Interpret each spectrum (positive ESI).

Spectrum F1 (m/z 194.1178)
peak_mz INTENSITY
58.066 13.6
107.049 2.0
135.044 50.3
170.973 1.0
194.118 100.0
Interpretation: C11H16NO2+; most likely C11H16NO2 as [M]+. No structure assigned. Confidence 0.88. RT 0.1 min.
Peak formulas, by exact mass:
- 194.118 = precursor
- 135.044 = C8H7O2+ loss of C3H9N
- 58.066 = C3H8N+ loss of C8H8O2
Ranked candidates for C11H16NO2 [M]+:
- (4-carboxyphenyl)methyl-trimethylazanium, C[N+](C)(C)Cc1ccc(C(=O)O)cc1: 0.51
- (3-carboxyphenyl)methyl-trimethylazanium, C[N+](C)(C)Cc1cccc(C(=O)O)c1: 0.06
- none of these: 0.43

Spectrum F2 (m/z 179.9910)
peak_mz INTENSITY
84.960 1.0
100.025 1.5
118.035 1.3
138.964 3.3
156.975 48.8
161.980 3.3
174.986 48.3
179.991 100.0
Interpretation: Likely inorganic or metal-containing ion. Confidence 0.80. RT 0.2 min.

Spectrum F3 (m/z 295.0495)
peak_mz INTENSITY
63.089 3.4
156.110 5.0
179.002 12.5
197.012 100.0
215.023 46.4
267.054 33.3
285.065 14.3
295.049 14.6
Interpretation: Likely metal adduct ion. Confidence 0.83. RT 0.2 min.

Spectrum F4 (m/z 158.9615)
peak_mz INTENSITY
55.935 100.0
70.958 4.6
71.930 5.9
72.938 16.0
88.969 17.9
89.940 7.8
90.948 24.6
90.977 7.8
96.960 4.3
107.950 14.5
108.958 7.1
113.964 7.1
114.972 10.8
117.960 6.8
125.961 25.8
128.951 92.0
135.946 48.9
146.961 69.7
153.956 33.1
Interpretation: Likely inorganic or metal-containing ion. Confidence 0.80. RT 0.1 min.

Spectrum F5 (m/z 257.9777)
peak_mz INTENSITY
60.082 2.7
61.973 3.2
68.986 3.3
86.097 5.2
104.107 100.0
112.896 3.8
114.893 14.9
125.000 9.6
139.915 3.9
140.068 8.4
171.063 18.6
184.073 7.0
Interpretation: Likely inorganic or metal-containing ion. This scan alone may not settle the call. Confidence 0.77. RT 0.3 min.

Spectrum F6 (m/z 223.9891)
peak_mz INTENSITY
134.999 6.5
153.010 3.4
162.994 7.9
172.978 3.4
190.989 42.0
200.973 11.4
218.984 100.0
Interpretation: Likely metal adduct ion. Confidence 0.58. RT 0.2 min.

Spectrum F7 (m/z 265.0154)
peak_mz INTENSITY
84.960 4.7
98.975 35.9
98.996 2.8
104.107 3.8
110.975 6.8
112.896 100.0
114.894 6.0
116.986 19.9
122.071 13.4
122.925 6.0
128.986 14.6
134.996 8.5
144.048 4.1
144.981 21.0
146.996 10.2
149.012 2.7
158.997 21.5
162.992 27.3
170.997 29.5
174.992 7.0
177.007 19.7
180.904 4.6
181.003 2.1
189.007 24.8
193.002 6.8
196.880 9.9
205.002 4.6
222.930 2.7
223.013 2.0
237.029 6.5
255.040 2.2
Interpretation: Probably not a sample metabolite as such: calcium adduct ion, CaC12H10O3Na+. This scan alone may not settle the call. Confidence 0.72. RT 0.3 min.

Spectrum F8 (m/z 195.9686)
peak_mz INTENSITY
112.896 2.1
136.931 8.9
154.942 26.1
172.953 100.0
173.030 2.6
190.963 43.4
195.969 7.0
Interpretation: Likely inorganic or metal-containing ion. Confidence 0.80. RT 0.3 min.

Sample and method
Source: Homo sapiens
MS platform: Q Exactive
Material: saliva swab
Time: day 18
Extract: methanol-water (4:1)
Clinical group: Staphylococcus aureus device infection
Treatment: bacteriophage therapy with antibiotics
Method: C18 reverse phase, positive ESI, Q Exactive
Title: Bacteriophage
Accession: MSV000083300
